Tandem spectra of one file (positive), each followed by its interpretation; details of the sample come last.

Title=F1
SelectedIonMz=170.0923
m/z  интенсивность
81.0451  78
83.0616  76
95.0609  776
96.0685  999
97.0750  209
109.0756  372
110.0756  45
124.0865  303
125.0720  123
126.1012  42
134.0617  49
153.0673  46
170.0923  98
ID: Likely 3-methylhistidine, Cn1cncc1CC(N)C(=O)O (C7H11N3O2, [M+H]+). Confidence 0.75. RT 13 s.
Possible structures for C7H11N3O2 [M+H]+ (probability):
3-methylhistidine, Cn1cncc1CC(N)C(=O)O: 75%
1-Methyl-L-histidine, Cn1cnc(CC(N)C(=O)O)c1: 5%
other: 20%

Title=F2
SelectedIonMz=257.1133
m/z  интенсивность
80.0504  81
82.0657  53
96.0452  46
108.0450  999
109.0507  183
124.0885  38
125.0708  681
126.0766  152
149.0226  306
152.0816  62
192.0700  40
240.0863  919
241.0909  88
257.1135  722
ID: Main product ions: 240.0863 C11H14NO5+, 149.0226 C8H5O3+, 125.0708 C6H9N2O+, 108.0450 C6H6NO+, 82.0657 C5H8N+, 80.0504 C5H6N+. Tentatively 1-(beta-Ribofuranosyl)-1,4-dihydronicotinamide, NC(=O)C1=CN(C2OC(CO)C(O)C2O)C=CC1 (C11H16N2O5, [M+H]+). Confidence 0.56. RT 22 s.
Possible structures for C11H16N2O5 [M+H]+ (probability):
1-(beta-Ribofuranosyl)-1,4-dihydronicotinamide, NC(=O)C1=CN(C2OC(CO)C(O)C2O)C=CC1: 56%
NC(=O)C1=CN(C2(O)COC(CO)C2O)C=CC1: 3%
other: 41%

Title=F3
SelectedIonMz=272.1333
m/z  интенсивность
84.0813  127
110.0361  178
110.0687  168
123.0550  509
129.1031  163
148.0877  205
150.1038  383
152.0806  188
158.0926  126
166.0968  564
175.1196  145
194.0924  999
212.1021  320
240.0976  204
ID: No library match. No formula scored well. By mass alone: 84.0813 C5H10N+. RT 27 s.

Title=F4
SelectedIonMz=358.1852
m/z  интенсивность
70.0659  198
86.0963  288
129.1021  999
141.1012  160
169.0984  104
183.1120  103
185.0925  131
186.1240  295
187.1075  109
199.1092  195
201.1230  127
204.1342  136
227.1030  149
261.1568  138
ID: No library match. No formula scored well. By mass alone: 86.0963 C5H12N+, 70.0659 C4H8N+. Commonly read as 86.0963 (leucine or isoleucine immonium), 70.0659 (proline immonium), though other structures fit. RT 33 s.

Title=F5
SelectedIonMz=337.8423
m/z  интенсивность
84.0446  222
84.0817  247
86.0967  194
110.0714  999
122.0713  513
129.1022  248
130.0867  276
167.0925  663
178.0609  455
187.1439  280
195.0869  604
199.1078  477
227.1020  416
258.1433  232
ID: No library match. No formula scored well. By mass alone: 130.0867 C6H12NO2+, 122.0713 C6H8N3+, 110.0714 C5H8N3+, 86.0967 C5H12N+, 84.0817 C5H10N+, 84.0446 C4H6NO+. Commonly read as 110.0714 (histidine immonium), 86.0967 (leucine or isoleucine immonium), 84.0817 (lysine or pipecolate immonium), though other structures fit. RT 35 s.

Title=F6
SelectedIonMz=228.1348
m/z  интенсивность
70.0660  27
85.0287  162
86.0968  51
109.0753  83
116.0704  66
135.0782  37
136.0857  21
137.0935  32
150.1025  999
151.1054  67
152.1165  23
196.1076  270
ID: C10H18N3O3+; most likely C10H17N3O3 as [M+H]+. No structure assigned. Likely class: Carboxylic acids and derivatives. This scan alone may not settle the call. Confidence 0.80. RT 45 s.
Possible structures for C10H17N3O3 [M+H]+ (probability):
Cordycedipeptide A, CCC(C)C1NC(=O)C(CC(N)=O)NC1=O: 31%
CC(C)CC1NC(=O)C(CC(N)=O)NC1=O: 17%
other: 52%

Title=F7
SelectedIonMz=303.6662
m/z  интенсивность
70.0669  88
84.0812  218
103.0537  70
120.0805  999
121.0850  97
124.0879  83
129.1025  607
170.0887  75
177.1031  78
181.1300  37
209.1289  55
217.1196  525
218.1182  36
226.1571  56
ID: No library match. No formula scored well. By mass alone: 103.0537 C8H7+, 84.0812 C5H10N+. Commonly read as 84.0812 (lysine or pipecolate immonium), though other structures fit. RT 61 s.

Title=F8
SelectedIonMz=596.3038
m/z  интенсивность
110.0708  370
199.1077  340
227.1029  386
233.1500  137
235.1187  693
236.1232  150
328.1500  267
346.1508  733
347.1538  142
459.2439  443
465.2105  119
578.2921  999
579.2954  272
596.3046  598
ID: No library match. Formula candidates: C25H46N3O13+, score 0.13. Losses from the precursor: H2O to 578.2921. By mass alone: 110.0708 C5H8N3+. Commonly read as 110.0708 (histidine immonium), though other structures fit. RT 66 s.

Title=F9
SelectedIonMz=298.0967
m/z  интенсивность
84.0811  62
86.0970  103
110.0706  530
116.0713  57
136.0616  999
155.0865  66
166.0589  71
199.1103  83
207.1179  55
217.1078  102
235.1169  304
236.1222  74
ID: Assigned ions: 136.0616 C5H6N5+, 110.0706 C5H8N3+. C11H16N5O3S+; most likely C11H15N5O3S as [M+H]+. No structure assigned. Confidence 0.71. RT 66 s.
Possible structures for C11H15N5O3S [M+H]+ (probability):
5'-methylthioadenosine, CSCC1OC(n2cnc3c(N)ncnc32)C(O)C1O: 13%
CSC1C(O)C(CO)OC1n1cnc2c(N)ncnc21: 5%
other: 82%

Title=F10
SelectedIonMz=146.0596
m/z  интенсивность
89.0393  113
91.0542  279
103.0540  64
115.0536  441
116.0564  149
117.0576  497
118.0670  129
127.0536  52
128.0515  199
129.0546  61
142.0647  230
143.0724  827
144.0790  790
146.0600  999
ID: Composition C9H8NO+; not identified further. RT 69 s.

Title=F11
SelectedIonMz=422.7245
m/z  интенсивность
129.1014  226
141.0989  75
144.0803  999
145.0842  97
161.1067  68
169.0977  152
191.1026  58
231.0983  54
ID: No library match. No formula scored well. By mass alone: 161.1067 C10H13N2+, 144.0803 C10H10N+. RT 75 s.

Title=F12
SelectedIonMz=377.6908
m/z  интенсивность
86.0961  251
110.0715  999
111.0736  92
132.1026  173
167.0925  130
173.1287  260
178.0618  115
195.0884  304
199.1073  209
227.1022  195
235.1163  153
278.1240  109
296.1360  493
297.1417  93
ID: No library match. No formula scored well. By mass alone: 132.1026 C6H14NO2+, 86.0961 C5H12N+. Commonly read as 86.0961 (leucine or isoleucine immonium), though other structures fit. RT 92 s.

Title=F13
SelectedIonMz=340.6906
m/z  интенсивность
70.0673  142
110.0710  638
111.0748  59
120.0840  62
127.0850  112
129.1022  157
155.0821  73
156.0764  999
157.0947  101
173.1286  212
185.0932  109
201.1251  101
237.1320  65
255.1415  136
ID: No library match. No formula scored well. By mass alone: 110.0710 C5H8N3+. Commonly read as 110.0710 (histidine immonium), though other structures fit. RT 161 s.

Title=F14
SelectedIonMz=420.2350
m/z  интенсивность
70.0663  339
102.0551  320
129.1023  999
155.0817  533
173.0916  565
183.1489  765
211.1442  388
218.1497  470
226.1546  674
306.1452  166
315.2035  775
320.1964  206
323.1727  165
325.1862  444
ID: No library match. No formula scored well. By mass alone: 173.0916 C7H13N2O3+, 102.0551 C4H8NO2+. RT 165 s.

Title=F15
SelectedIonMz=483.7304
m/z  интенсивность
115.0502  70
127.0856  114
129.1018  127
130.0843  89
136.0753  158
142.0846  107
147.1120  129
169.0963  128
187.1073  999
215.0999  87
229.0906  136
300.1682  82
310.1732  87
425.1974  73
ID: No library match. No formula scored well. By mass alone: 115.0502 C4H7N2O2+. RT 166 s.

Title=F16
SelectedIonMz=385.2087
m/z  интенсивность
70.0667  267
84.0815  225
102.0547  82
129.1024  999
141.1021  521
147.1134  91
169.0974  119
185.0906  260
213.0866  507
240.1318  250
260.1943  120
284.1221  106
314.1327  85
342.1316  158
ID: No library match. No formula scored well. By mass alone: 102.0547 C4H8NO2+, 84.0815 C5H10N+. Commonly read as 84.0815 (lysine or pipecolate immonium), though other structures fit. RT 167 s.

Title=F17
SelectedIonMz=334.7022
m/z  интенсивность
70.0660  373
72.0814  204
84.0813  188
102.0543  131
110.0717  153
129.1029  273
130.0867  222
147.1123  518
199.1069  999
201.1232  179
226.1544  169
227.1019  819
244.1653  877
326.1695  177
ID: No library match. No formula scored well. By mass alone: 130.0867 C6H12NO2+, 102.0543 C4H8NO2+, 84.0813 C5H10N+, 72.0814 C4H10N+, 70.0660 C4H8N+. Commonly read as 84.0813 (lysine or pipecolate immonium), 70.0660 (proline immonium), though other structures fit. RT 175 s.

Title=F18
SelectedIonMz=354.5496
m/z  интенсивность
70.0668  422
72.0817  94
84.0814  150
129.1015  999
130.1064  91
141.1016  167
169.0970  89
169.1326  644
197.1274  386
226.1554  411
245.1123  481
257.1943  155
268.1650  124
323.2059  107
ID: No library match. No formula scored well. By mass alone: 84.0814 C5H10N+, 72.0817 C4H10N+. RT 177 s.

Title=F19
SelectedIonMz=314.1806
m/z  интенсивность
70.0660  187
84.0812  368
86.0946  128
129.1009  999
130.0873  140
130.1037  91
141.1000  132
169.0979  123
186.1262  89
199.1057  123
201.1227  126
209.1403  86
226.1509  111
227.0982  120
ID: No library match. No formula scored well. By mass alone: 130.0873 C6H12NO2+, 84.0812 C5H10N+, 70.0660 C4H8N+. Commonly read as 84.0812 (lysine or pipecolate immonium), 70.0660 (proline immonium), though other structures fit. RT 181 s.

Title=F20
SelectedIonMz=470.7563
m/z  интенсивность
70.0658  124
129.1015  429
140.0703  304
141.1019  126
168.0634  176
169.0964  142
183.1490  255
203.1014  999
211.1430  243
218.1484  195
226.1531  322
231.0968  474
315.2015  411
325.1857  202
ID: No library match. No formula scored well. By mass alone: 70.0658 C4H8N+. RT 182 s.

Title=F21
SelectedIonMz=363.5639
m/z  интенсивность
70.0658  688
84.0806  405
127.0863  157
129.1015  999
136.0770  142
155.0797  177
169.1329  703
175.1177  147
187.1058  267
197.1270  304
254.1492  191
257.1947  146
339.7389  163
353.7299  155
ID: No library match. No formula scored well. By mass alone: 84.0806 C5H10N+, 70.0658 C4H8N+. Commonly read as 84.0806 (lysine or pipecolate immonium), 70.0658 (proline immonium), though other structures fit. RT 182 s.

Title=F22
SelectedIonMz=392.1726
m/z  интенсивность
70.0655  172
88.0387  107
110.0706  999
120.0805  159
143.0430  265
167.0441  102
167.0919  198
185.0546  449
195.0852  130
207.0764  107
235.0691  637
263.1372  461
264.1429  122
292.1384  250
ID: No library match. No formula scored well. By mass alone: 120.0805 C8H10N+, 110.0706 C5H8N3+, 88.0387 C3H6NO2+, 70.0655 C4H8N+. Commonly read as 120.0805 (phenylalanine immonium), 110.0706 (histidine immonium), 70.0655 (proline immonium), though other structures fit. RT 183 s.

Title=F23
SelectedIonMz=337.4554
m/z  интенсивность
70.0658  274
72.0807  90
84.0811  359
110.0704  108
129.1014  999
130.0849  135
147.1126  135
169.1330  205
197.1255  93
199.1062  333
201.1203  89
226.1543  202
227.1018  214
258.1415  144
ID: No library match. No formula scored well. By mass alone: 84.0811 C5H10N+, 72.0807 C4H10N+, 70.0658 C4H8N+. Commonly read as 84.0811 (lysine or pipecolate immonium), 70.0658 (proline immonium), though other structures fit. RT 184 s.

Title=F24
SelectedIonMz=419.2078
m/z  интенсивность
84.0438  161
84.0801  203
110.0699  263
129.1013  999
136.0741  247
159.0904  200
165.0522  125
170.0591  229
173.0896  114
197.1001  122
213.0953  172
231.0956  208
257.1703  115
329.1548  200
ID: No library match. No formula scored well. By mass alone: 84.0801 C5H10N+, 84.0438 C4H6NO+. Commonly read as 84.0801 (lysine or pipecolate immonium), 84.0438 (glutamate or glutamine fragment), though other structures fit. RT 184 s.

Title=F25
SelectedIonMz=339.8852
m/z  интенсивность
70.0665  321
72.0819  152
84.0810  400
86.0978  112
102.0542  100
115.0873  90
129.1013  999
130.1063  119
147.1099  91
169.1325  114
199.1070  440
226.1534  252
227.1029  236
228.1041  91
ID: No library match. No formula scored well. By mass alone: 115.0873 C5H11N2O+, 102.0542 C4H8NO2+, 84.0810 C5H10N+. Commonly read as 84.0810 (lysine or pipecolate immonium), though other structures fit. RT 184 s.

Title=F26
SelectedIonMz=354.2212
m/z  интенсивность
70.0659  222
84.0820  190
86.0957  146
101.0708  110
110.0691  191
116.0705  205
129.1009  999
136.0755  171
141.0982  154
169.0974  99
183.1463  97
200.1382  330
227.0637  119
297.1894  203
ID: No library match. No formula scored well. By mass alone: 116.0705 C5H10NO2+, 101.0708 C4H9N2O+, 86.0957 C5H12N+, 70.0659 C4H8N+. Commonly read as 70.0659 (proline immonium), though other structures fit. RT 186 s.

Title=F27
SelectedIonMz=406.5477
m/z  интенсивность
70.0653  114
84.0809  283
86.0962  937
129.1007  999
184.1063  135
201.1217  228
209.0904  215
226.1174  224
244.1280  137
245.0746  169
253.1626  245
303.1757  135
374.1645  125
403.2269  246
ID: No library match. No formula scored well. By mass alone: 86.0962 C5H12N+, 84.0809 C5H10N+, 70.0653 C4H8N+. Commonly read as 86.0962 (leucine or isoleucine immonium), 84.0809 (lysine or pipecolate immonium), though other structures fit. RT 187 s.

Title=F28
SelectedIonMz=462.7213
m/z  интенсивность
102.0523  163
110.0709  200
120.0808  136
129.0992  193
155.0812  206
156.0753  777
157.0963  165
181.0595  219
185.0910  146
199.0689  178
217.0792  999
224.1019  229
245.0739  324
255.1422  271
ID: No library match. No formula scored well. By mass alone: 120.0808 C8H10N+, 110.0709 C5H8N3+. Commonly read as 110.0709 (histidine immonium), though other structures fit. RT 187 s.

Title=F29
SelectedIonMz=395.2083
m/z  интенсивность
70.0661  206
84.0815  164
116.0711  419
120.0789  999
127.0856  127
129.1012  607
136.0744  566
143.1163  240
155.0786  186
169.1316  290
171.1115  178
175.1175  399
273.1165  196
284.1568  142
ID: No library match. No formula scored well. By mass alone: 116.0711 C5H10NO2+, 84.0815 C5H10N+, 70.0661 C4H8N+. Commonly read as 84.0815 (lysine or pipecolate immonium), 70.0661 (proline immonium), though other structures fit. RT 187 s.

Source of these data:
Source given for the study: food metagenome
MS platform: maXis
Preparation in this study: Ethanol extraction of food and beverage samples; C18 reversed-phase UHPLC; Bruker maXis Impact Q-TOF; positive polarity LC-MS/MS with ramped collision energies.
Material: food and beverage
Extract: ethanol
Method: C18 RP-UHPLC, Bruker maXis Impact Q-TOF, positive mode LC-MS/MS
Title: Global Foodomics dataset 3500
Repository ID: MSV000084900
